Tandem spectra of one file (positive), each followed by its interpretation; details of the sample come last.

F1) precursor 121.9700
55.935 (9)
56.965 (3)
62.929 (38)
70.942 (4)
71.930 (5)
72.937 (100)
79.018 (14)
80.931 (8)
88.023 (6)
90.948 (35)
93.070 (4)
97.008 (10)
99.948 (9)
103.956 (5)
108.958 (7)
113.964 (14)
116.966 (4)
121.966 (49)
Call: Likely inorganic or metal-containing ion. RT 239 s.

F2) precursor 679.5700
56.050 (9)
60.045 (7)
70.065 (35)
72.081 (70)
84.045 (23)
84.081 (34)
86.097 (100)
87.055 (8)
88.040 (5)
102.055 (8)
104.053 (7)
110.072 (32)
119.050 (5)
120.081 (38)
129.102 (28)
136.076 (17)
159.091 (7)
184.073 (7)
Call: By mass alone: 159.091 C10H11N2+, 136.076 C8H10NO+, 129.102 C6H13N2O+, 120.081 C8H10N+, 102.055 C4H8NO2+, 87.055 C3H7N2O+, 86.097 C5H12N+, 84.081 C5H10N+, 84.045 C4H6NO+, 72.081 C4H10N+, 70.065 C4H8N+, 60.045 C2H6NO+, 56.050 C3H6N+. RT 279 s.

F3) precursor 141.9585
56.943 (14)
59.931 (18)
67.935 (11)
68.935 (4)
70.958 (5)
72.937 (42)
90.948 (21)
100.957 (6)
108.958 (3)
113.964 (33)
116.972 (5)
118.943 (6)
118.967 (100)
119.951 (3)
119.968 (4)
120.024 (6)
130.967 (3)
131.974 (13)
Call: Likely inorganic or metal-containing ion. RT 284 s.

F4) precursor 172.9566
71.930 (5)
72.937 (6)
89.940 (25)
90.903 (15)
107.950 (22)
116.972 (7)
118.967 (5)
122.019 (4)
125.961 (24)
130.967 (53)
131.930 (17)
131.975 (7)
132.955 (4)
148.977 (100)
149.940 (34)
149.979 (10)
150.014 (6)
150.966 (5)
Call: Likely inorganic or metal-containing ion. RT 233 s.

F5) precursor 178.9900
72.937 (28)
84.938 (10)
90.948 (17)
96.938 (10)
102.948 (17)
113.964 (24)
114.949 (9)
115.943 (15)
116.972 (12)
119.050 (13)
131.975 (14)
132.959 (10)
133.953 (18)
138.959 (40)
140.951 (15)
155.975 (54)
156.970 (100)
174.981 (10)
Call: Likely inorganic or metal-containing ion. RT 249 s.

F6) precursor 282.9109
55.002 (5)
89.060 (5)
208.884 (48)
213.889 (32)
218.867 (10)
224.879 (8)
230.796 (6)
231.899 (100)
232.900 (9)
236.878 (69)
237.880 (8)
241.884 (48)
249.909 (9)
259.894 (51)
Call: Likely inorganic or metal-containing ion. RT 239 s.

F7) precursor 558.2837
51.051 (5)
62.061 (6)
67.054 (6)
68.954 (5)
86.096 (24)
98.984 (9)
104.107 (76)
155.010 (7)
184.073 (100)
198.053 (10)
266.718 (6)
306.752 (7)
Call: Candidate ion formulas, none certain: C27H45NO9P+ 0.52. Top candidate: [M+H]+ of C27H44NO9P. Assuming C27H45NO9P+: assigned ions: 198.053 C5H13NO5P+, 184.073 C5H15NO4P+, 155.010 C3H8O5P+, 104.107 C5H14NO+, 98.984 H4O4P+, 86.096 C5H12N+, 67.054 C5H7+, 62.061 C2H8NO+. RT 308 s.

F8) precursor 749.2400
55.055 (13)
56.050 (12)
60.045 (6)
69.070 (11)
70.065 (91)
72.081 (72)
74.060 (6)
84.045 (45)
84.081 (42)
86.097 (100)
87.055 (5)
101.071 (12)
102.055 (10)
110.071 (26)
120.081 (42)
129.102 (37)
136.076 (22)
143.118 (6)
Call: By mass alone: 143.118 C7H15N2O+, 136.076 C8H10NO+, 129.102 C6H13N2O+, 120.081 C8H10N+, 110.071 C5H8N3+, 102.055 C4H8NO2+, 101.071 C4H9N2O+, 87.055 C3H7N2O+, 86.097 C5H12N+, 84.081 C5H10N+, 84.045 C4H6NO+, 74.060 C3H8NO+, 72.081 C4H10N+, 70.065 C4H8N+, 69.070 C5H9+, 60.045 C2H6NO+, 56.050 C3H6N+, 55.055 C4H7+. Candidate ion formulas, none certain: C34H41N2O17+ 0.13. RT 278 s.

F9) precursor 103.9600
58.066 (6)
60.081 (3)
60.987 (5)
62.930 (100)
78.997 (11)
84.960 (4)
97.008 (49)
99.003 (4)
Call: Likely inorganic or metal-containing ion. RT 246 s.

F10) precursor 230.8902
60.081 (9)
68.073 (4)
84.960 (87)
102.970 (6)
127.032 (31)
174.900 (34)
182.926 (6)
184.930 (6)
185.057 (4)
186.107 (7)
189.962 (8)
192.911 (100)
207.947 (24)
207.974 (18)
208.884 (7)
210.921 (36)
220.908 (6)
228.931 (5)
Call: Likely inorganic or metal-containing ion. RT 246 s.

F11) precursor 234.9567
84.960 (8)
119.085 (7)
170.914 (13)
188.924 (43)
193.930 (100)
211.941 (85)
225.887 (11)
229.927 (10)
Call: Likely inorganic or metal-containing ion. RT 240 s.

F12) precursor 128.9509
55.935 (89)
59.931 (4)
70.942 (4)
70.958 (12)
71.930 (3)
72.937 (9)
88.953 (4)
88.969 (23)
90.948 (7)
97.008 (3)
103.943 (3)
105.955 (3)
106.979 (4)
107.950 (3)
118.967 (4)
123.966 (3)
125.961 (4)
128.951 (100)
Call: Likely inorganic or metal-containing ion. RT 236 s.

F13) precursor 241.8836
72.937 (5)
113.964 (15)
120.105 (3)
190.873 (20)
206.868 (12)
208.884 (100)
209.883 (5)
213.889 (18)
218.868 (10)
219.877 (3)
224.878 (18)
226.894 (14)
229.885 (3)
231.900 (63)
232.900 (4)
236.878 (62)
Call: Likely inorganic or metal-containing ion. RT 272 s.

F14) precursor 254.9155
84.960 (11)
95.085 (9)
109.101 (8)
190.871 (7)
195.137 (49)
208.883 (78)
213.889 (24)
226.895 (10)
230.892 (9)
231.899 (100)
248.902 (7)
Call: Likely inorganic or metal-containing ion. RT 291 s.

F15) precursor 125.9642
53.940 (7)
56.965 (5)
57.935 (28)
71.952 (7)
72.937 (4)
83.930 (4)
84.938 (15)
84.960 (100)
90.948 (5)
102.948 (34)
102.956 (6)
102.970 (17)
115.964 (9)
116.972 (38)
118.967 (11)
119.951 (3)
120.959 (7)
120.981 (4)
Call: Likely inorganic or metal-containing ion. RT 263 s.

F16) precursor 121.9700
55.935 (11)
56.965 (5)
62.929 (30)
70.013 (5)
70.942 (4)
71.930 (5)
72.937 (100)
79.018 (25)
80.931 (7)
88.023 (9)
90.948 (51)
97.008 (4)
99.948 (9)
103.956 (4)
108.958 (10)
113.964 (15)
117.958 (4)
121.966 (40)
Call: Likely inorganic or metal-containing ion. RT 299 s.

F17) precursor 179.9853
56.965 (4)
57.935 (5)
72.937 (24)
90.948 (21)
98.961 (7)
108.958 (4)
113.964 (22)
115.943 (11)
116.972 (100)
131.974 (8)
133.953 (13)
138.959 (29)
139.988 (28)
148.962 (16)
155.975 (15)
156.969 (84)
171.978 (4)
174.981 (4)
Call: Reads as iron adduct ion (FeC5H6N3O+). RT 283 s.

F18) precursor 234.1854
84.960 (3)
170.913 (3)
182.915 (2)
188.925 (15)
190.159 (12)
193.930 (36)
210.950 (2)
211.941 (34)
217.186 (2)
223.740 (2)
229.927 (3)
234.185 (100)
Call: The ion is C15H24NO+. A better scan would help confirm this. RT 235 s.

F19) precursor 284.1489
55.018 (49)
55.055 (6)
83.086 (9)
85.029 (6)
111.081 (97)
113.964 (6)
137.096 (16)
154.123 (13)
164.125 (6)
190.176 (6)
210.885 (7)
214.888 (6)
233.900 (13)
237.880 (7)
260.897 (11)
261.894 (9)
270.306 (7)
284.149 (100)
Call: Candidate ion formulas, none certain: C14H22NO5+ 0.56. Assuming C14H22NO5+: fragment formulas: 154.123 C9H16NO+, 137.096 C9H13O+, 111.081 C7H11O+, 85.029 C4H5O2+, 83.086 C6H11+, 55.055 C4H7+, 55.018 C3H3O+. RT 243 s.

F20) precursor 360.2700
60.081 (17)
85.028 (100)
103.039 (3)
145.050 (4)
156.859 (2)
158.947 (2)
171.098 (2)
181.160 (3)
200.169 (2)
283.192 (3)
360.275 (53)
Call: By mass alone: 85.028 C4H5O2+, 60.081 C3H10N+. RT 282 s.

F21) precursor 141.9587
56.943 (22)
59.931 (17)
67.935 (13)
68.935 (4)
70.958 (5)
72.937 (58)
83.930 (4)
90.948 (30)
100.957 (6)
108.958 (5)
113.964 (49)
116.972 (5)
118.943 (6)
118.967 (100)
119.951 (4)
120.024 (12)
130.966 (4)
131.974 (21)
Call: Likely inorganic or metal-containing ion. RT 254 s.

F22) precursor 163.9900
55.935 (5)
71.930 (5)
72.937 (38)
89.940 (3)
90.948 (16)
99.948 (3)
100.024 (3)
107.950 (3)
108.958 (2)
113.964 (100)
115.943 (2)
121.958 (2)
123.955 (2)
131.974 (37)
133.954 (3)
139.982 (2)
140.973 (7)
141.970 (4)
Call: Likely inorganic or metal-containing ion. RT 247 s.

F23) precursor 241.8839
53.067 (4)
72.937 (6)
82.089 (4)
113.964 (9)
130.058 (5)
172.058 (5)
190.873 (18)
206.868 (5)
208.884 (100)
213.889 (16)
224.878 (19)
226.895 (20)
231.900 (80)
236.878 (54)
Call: Likely inorganic or metal-containing ion. RT 239 s.

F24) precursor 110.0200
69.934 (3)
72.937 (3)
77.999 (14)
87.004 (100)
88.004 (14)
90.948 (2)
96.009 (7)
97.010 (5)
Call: Reads as magnesium adduct ion (MgC2H4N3O+). A better scan would help confirm this. RT 277 s.

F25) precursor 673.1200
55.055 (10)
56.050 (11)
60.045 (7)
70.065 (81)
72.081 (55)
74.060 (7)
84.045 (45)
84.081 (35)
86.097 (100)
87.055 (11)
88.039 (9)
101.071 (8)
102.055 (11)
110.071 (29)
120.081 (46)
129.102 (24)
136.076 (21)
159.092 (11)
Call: By mass alone: 159.092 C10H11N2+, 136.076 C8H10NO+, 129.102 C6H13N2O+, 120.081 C8H10N+, 110.071 C5H8N3+, 102.055 C4H8NO2+, 101.071 C4H9N2O+, 88.039 C3H6NO2+, 87.055 C3H7N2O+, 86.097 C5H12N+, 84.081 C5H10N+, 84.045 C4H6NO+, 74.060 C3H8NO+, 72.081 C4H10N+, 70.065 C4H8N+, 60.045 C2H6NO+, 56.050 C3H6N+, 55.055 C4H7+. Candidate ion formulas, none certain: C16H30N6O21P+ 0.08. RT 279 s.

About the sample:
Sample origin: Mus musculus
Instrument: Q Exactive
Method: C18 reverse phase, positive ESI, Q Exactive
Extract: methanol-water (1:1)
Sex: female
Material: kidney
Title: ABX 3D Mouse Plates 17-21
Keywords: Antibiotics, mouse models
Accession: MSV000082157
